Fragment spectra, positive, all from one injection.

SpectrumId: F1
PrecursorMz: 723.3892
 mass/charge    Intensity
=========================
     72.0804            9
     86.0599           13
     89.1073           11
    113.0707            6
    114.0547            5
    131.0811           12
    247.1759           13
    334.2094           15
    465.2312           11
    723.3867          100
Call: Fragments with one fitting formula: 131.0811 C5H11N2O2+, 114.0547 C5H8NO2+, 113.0707 C5H9N2O+, 89.1073 C4H13N2+, 86.0599 C4H8NO+, 72.0804 C4H10N+. RT 1.3 min.

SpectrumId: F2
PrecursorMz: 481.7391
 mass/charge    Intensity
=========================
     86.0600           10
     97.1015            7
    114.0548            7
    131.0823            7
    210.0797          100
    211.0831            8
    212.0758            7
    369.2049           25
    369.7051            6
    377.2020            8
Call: Fragments with one fitting formula: 114.0548 C5H8NO2+, 97.1015 C7H13+, 86.0600 C4H8NO+. RT 2.0 min.

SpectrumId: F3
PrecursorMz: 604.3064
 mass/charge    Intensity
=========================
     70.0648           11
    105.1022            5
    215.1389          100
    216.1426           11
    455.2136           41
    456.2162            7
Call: Fragments with one fitting formula: 105.1022 C4H13N2O+, 70.0648 C4H8N+. RT 2.7 min.

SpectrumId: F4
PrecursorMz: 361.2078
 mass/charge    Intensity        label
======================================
     70.0647           76     C4H8N+
     72.0805           49    C4H10N+
     86.0598          100    C4H8NO+
     97.1012           46     C7H13+
     98.0601           73    C5H8NO+
    114.0551           46   C5H8NO2+
    125.0961           36    C8H13O+
    131.0811           79 C5H11N2O2+
    352.2025           39
    361.2070           71 C15H29N4O6+ precursor
Call: Ion formula probably C15H29N4O6+. This spectrum alone may not be enough to confirm it. (p = 0.52). RT 2.9 min.

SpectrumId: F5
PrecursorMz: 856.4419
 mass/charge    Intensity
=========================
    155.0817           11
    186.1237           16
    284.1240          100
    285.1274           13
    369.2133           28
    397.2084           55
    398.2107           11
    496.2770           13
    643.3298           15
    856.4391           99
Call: Fragments with one fitting formula: 155.0817 C7H11N2O2+. RT 3.8 min.

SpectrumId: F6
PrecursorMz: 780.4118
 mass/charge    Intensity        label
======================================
     72.0805            6    C4H10N+
     86.0598            8    C4H8NO+
     89.1071            7   C4H13N2+
    131.0816           14 C5H11N2O2+
    174.0871            9 C6H12N3O3+
    247.1769           15 C10H23N4O3+
    334.2086           15
    465.2310           17
    737.4048           10 C30H57N8O13+
    780.4082          100 C31H58N9O14+ precursor
Call: Ion C31H58N9O14+, likely [M+H]+ of C31H57N9O14; structure open. (p = 0.74). RT 4.0 min.

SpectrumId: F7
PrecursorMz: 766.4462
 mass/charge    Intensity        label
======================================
    147.0762           11 C5H11N2O3+
    169.1332            8  C9H17N2O+
    186.1235           30 C8H16N3O2+
    211.1438           10 C11H19N2O2+
    214.1186           40 C9H16N3O3+
    244.1290          100 C10H18N3O4+
    245.1320           12
    327.2028           13
    440.2504           12
    766.4434           59 C35H60N9O10+ precursor
Call: Ion C35H60N9O10+, likely [M+H]+ of C35H59N9O10; structure open. (p = 0.81). RT 4.3 min.

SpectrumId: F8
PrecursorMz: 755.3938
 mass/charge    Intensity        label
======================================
     70.0649           20     C4H8N+
     86.0964           20    C5H12N+
    184.1083           14 C8H14N3O2+
    201.1236           19 C9H17N2O3+
    212.1033           58 C9H14N3O3+
    229.1549          100 C11H21N2O3+
    244.1294           75
    440.2509           39
    753.4498           29
    755.3929           75 C33H55N8O12+ precursor
Call: Ion C33H55N8O12+, likely [M+H]+ of C33H54N8O12; structure open. A better scan would help confirm this. (p = 0.88). RT 4.3 min.

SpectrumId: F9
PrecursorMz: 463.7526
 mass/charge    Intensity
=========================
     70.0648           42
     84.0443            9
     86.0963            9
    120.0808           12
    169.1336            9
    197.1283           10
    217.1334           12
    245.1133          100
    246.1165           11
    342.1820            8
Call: Fragments with one fitting formula: 169.1336 C9H17N2O+, 120.0808 C8H10N+, 86.0963 C5H12N+, 84.0443 C4H6NO+, 70.0648 C4H8N+. Often a marker: 70.0648 (proline immonium); isomers are possible. RT 4.3 min.

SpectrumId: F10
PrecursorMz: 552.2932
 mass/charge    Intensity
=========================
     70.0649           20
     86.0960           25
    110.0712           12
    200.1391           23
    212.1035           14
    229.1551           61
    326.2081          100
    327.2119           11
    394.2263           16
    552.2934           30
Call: Fragments with one fitting formula: 110.0712 C5H8N3+, 86.0960 C5H12N+, 70.0649 C4H8N+. Often a marker: 86.0960 (leucine or isoleucine immonium), 70.0649 (proline immonium); isomers are possible. RT 4.5 min.

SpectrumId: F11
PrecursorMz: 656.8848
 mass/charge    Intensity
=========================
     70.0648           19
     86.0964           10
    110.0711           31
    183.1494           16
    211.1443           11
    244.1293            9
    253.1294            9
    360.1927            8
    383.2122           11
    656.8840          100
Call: Fragments with one fitting formula: 110.0711 C5H8N3+, 86.0964 C5H12N+, 70.0648 C4H8N+. Often a marker: 110.0711 (histidine immonium), 86.0964 (leucine or isoleucine immonium), 70.0648 (proline immonium); isomers are possible. RT 4.8 min.

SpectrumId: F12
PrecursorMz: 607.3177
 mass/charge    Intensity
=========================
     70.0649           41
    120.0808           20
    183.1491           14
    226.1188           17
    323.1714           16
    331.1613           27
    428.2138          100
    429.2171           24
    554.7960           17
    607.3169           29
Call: Fragments with one fitting formula: 120.0808 C8H10N+, 70.0649 C4H8N+. Often a marker: 120.0808 (phenylalanine immonium), 70.0649 (proline immonium); isomers are possible. RT 5.1 min.

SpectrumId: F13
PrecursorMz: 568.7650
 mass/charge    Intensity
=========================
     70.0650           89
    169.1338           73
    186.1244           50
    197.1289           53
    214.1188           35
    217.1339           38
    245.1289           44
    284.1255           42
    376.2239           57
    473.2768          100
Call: Fragments with one fitting formula: 169.1338 C9H17N2O+, 70.0650 C4H8N+. Often a marker: 70.0650 (proline immonium); isomers are possible. RT 5.1 min.

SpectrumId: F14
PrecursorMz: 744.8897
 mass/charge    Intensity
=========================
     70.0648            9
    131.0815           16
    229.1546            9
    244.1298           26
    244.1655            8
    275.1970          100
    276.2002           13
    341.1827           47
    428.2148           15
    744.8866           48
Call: Fragments with one fitting formula: 131.0815 C5H11N2O2+, 70.0648 C4H8N+. RT 5.2 min.

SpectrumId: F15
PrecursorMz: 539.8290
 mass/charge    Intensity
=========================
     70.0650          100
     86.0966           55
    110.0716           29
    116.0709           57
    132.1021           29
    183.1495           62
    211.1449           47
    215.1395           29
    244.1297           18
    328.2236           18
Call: Fragments with one fitting formula: 132.1021 C6H14NO2+, 116.0709 C5H10NO2+, 86.0966 C5H12N+, 70.0650 C4H8N+. Often a marker: 86.0966 (leucine or isoleucine immonium), 70.0650 (proline immonium); isomers are possible. RT 5.5 min.

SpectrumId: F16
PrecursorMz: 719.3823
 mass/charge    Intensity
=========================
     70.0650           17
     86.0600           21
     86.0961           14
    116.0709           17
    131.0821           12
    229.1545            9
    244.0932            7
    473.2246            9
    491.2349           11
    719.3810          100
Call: Fragments with one fitting formula: 116.0709 C5H10NO2+, 86.0961 C5H12N+, 86.0600 C4H8NO+, 70.0650 C4H8N+. Often a marker: 86.0961 (leucine or isoleucine immonium), 70.0650 (proline immonium); isomers are possible. RT 5.5 min.

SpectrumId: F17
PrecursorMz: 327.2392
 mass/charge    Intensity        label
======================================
     70.0652           16     C4H8N+
     93.0699            5      C7H9+
    112.0870            8   C5H10N3+
    116.0712           18  C5H10NO2+
    130.0977            5  C5H12N3O+
    158.0928           11 C6H12N3O2+
    175.1208            8
    282.1033           30
    283.1068           10
    327.2394          100 C16H31N4O3+ precursor
Call: Ion C16H31N4O3+, likely [M+H]+ of C16H30N4O3; structure open. (p = 0.96). RT 5.8 min.

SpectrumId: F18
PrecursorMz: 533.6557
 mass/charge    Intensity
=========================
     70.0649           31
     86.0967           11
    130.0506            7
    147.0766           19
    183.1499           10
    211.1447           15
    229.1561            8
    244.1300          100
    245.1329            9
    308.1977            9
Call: Fragments with one fitting formula: 147.0766 C5H11N2O3+, 130.0506 C5H8NO3+, 86.0967 C5H12N+, 70.0649 C4H8N+. Often a marker: 70.0649 (proline immonium); isomers are possible. RT 6.1 min.

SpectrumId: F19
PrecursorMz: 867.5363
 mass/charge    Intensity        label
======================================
     70.0651           10     C4H8N+
    169.1338           20  C9H17N2O+
    197.1291           49 C10H17N2O2+
    245.1292           11 C14H17N2O2+
    296.1980           57
    297.2010           11
    376.2248           19
    473.2775           76
    474.2805           19
    867.5340          100 C45H71N8O9+ precursor
Call: Ion formula probably C45H71N8O9+. (p = 0.66). RT 6.7 min.

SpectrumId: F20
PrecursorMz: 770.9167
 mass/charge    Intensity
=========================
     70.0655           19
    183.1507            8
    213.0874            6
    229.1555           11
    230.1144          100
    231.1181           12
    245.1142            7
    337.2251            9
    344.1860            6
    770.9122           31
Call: Fragments with one fitting formula: 70.0655 C4H8N+. Often a marker: 70.0655 (proline immonium); isomers are possible. RT 6.8 min.

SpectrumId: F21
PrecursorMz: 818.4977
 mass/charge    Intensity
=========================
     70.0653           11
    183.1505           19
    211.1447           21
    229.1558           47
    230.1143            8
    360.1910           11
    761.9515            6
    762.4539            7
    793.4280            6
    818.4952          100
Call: Fragments with one fitting formula: 70.0653 C4H8N+. Often a marker: 70.0653 (proline immonium); isomers are possible. RT 6.9 min.

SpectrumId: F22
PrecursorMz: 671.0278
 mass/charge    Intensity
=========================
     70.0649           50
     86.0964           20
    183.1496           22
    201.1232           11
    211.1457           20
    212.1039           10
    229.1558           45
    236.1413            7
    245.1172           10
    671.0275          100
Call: Fragments with one fitting formula: 86.0964 C5H12N+, 70.0649 C4H8N+. Often a marker: 86.0964 (leucine or isoleucine immonium), 70.0649 (proline immonium); isomers are possible. RT 7.0 min.

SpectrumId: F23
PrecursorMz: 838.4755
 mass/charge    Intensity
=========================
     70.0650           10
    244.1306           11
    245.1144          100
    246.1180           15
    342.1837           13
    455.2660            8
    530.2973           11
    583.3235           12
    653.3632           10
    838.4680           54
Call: Fragments with one fitting formula: 70.0650 C4H8N+. RT 7.1 min.

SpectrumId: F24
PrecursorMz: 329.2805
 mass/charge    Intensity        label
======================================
     84.0810          100    C5H10N+
     85.0841            5
     95.0855            5     C7H11+
    129.1030           24  C6H13N2O+
    130.0866           33  C6H12NO2+
    147.1136           13 C6H15N2O2+
    329.2806           86 C18H37N2O3+ precursor
Call: [M+H]+ of C18H36N2O3; a weak lead is Lauroyl Lysine, CCCCCCCCCCCC(=O)NCCCCC(N)C(=O)O or something close to it. Likely class: Carboxylic acids and derivatives. (p = 0.63). RT 8.2 min.
Possible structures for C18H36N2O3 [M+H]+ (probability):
Lauroyl Lysine, CCCCCCCCCCCC(=O)NCCCCC(N)C(=O)O (63%)
Lys-C12:0, CCCCCCCCCCCC(=O)NC(CCCCN)C(=O)O (10%)
not listed (27%)

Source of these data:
Organism: Burkholderia
Mass spectrometer: impact
Preparation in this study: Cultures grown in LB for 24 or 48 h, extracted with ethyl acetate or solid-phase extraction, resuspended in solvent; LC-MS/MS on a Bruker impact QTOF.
Time: 48 h
Extract: solid-phase extraction
Medium: LB
Title: Burkholderia trimethoprim LB
